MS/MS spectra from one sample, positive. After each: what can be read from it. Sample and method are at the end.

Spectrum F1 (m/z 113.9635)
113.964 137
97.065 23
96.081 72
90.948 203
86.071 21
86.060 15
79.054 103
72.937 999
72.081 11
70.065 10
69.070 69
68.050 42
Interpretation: Reads as iron adduct ion (FeC2H4NO+). (p = 0.97). RT 6.5 min.

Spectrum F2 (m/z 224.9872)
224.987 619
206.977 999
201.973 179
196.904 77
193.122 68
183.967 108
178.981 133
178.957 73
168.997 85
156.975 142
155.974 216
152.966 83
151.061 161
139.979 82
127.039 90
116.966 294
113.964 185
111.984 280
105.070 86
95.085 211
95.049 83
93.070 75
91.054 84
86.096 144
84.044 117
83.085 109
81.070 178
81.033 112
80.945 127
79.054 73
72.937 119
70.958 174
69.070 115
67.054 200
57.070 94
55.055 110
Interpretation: Mass differences fit H2O to 206.977, CH2O2 to 178.981. RT 6.5 min.

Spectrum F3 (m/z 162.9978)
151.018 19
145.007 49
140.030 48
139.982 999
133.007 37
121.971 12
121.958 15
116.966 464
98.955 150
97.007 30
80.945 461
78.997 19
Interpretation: Reads as inorganic or metal-containing ion. (p = 0.80). RT 6.5 min.

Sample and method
Sample origin: Mus musculus
MS platform: Q Exactive
Material: stomach tissue
Time: 12 days
Method: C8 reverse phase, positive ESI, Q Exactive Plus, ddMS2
Health: uninfected
Stomach position: left
Data set: Mice GIMap Stomach Positive
